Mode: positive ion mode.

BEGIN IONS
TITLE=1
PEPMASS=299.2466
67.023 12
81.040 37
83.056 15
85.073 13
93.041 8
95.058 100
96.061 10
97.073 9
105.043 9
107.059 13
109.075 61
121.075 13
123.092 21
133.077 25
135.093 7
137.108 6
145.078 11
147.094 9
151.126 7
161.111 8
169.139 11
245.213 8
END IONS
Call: Fragments with one fitting formula: 137.108 C8H13N2+, 123.092 C7H11N2+, 121.075 C7H9N2+. Observed at 339 s.

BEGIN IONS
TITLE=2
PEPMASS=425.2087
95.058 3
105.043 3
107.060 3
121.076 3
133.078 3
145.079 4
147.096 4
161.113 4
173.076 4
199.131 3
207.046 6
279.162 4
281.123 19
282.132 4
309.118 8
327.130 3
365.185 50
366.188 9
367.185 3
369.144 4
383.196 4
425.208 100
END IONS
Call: Neutral losses: C2H4O2 to 365.185. Fragments with one fitting formula: 121.076 C7H9N2+, 107.060 C6H7N2+. Observed at 339 s.

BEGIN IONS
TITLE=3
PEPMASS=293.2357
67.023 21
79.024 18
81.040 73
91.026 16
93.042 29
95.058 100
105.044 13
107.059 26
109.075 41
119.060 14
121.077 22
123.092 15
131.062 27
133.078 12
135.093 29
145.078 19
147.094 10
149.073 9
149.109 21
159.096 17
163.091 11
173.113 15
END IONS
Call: Fragments with one fitting formula: 123.092 C7H11N2+. Observed at 340 s.

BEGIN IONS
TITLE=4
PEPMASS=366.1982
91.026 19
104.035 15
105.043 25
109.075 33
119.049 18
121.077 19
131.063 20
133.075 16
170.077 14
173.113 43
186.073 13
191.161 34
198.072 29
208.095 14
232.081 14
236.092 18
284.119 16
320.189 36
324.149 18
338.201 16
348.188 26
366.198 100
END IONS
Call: Neutral losses: H2O to 348.188. Fragments with one fitting formula: 133.075 C8H9N2+, 104.035 C3H6NO3+. Observed at 341 s.

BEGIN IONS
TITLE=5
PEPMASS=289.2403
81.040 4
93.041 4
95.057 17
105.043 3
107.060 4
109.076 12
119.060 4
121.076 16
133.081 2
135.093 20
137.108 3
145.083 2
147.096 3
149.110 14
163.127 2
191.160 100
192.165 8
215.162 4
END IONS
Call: Fragments with one fitting formula: 121.076 C7H9N2+. Observed at 341 s.

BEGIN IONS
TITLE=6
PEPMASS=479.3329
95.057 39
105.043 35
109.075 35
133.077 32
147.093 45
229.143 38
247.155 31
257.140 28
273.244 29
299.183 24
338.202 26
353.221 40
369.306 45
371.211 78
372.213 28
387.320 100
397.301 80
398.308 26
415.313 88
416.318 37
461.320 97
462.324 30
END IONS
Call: Neutral losses: H2O to 461.320. Fragments with one fitting formula: 109.075 C6H9N2+. Observed at 343 s.

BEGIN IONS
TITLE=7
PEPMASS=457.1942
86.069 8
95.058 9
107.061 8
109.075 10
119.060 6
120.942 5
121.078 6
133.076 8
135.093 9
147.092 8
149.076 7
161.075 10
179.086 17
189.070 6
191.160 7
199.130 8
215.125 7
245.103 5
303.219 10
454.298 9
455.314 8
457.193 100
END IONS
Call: Fragments with one fitting formula: 147.092 C9H11N2+, 133.076 C8H9N2+, 119.060 C7H7N2+, 109.075 C6H9N2+. Observed at 343 s.

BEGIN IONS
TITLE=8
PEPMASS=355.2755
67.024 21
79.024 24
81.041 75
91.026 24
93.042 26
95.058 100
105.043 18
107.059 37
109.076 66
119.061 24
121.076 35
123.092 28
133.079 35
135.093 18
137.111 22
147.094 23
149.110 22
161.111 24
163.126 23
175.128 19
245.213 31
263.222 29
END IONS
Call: Fragments with one fitting formula: 123.092 C7H11N2+, 121.076 C7H9N2+, 119.061 C7H7N2+, 109.076 C6H9N2+. Observed at 348 s.

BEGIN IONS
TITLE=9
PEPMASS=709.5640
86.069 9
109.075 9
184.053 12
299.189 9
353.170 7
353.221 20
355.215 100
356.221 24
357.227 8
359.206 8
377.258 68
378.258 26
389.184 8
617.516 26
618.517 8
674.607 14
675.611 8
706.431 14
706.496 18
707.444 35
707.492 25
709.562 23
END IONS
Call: Fragments with one fitting formula: 109.075 C6H9N2+. Observed at 348 s.

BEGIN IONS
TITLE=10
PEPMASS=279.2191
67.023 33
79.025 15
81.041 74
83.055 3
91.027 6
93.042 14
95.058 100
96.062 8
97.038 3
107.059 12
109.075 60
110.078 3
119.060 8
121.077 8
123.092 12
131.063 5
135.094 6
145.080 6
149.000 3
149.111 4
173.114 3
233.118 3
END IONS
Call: Fragments with one fitting formula: 123.092 C7H11N2+, 119.060 C7H7N2+. Observed at 352 s.

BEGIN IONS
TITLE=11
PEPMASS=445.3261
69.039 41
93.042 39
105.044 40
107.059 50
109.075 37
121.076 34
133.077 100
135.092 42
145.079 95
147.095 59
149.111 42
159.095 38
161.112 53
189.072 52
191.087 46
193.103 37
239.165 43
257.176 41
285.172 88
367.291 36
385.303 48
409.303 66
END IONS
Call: Neutral losses: 2 H2O to 409.303, C2H4O2 to 385.303. Fragments with one fitting formula: 135.092 C8H11N2+, 121.076 C7H9N2+, 109.075 C6H9N2+, 105.044 C6H5N2+. Observed at 353 s.

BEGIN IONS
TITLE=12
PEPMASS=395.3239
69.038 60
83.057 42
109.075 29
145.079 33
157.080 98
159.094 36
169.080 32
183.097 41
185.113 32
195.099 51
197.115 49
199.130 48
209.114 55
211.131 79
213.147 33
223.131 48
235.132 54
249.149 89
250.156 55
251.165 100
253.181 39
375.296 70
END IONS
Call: Fragments with one fitting formula: 109.075 C6H9N2+. Observed at 354 s.

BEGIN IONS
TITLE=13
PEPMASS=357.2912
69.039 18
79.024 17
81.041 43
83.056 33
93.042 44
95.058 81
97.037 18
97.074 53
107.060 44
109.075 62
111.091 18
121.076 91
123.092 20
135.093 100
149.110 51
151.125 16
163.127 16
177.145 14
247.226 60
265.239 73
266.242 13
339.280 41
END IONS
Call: Neutral losses: H2O to 339.280. Fragments with one fitting formula: 123.092 C7H11N2+, 121.076 C7H9N2+, 107.060 C6H7N2+. Observed at 363 s.

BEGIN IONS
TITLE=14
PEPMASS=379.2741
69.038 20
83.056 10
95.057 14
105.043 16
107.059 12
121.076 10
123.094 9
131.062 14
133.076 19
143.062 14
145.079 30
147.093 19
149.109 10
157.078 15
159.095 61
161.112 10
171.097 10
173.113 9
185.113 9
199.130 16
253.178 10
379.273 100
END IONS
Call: Fragments with one fitting formula: 133.076 C8H9N2+, 121.076 C7H9N2+. Observed at 364 s.

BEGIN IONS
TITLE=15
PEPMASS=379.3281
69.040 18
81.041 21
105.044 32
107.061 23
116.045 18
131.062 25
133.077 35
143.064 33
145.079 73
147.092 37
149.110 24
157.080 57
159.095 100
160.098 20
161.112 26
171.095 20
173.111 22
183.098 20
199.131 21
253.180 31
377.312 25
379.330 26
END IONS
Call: Fragments with one fitting formula: 105.044 C6H5N2+. Observed at 367 s.

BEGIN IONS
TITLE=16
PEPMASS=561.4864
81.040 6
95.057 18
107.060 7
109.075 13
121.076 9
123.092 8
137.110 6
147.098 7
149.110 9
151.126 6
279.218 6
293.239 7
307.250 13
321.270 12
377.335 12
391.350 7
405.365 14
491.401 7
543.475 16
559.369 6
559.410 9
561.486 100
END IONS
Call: Neutral losses: H2O to 543.475. Fragments with one fitting formula: 123.092 C7H11N2+, 121.076 C7H9N2+, 109.075 C6H9N2+, 107.060 C6H7N2+. Observed at 367 s.

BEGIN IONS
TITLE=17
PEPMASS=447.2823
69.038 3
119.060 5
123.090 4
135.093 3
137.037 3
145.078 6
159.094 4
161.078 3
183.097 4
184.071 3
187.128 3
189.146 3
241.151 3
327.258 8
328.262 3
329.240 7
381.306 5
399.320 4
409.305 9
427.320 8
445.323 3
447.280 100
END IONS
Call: Fragments with one fitting formula: 119.060 C7H7N2+. Observed at 371 s.

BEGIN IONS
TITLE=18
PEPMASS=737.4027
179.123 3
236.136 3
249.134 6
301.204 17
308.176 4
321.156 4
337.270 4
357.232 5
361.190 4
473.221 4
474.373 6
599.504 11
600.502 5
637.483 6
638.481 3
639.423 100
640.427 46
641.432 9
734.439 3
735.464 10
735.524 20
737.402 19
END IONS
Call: Neutral losses: H3PO4 to 639.423. Ion formula probably C37H63NaO11P+. Estimated probability 0.75. Observed at 373 s.

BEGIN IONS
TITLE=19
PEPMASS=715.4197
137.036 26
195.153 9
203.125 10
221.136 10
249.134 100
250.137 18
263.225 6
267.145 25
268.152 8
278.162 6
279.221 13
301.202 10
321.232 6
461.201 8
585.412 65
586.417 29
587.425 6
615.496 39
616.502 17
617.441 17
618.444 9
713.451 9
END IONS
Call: Neutral losses: H3PO4 to 617.441. Ion formula probably C37H64O11P+. Another ion of the same compound would help confirm this. Estimated probability 0.74. Observed at 374 s.

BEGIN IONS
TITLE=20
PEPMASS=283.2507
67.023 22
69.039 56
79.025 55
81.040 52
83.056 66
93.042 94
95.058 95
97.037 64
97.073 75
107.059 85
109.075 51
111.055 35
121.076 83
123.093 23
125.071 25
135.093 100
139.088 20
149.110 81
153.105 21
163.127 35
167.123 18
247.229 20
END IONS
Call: Neutral losses: 2 H2O to 247.229. Fragments with one fitting formula: 125.071 C6H9N2O+, 123.093 C7H11N2+, 111.055 C5H7N2O+. Observed at 378 s.

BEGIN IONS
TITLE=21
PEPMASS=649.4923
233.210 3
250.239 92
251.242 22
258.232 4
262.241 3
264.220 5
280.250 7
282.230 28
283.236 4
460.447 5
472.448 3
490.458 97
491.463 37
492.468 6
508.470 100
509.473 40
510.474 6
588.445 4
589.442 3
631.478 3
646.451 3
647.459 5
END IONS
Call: Neutral losses: C2H8NO4P to 508.470. [M+H]+ of PE-Cer 32:1;O3, C34H69N2O7P. Observed at 387 s.

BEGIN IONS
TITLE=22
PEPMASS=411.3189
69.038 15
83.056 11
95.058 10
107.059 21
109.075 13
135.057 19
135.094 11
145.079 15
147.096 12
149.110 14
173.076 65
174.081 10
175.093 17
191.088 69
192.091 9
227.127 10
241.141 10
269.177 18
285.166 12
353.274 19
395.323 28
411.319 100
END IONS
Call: Fragments with one fitting formula: 109.075 C6H9N2+. Observed at 388 s.

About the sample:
Organism listed for the study: Several mushrooms species
Mass spectrometer: impact HD
Study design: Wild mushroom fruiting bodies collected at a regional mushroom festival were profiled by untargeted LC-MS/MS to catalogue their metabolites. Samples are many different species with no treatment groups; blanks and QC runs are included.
Material: mushroom fruiting body tissue
Extract: methanol
Setting: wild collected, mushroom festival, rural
Data set: Mount Pisgah Mushrooms 2019 Samples
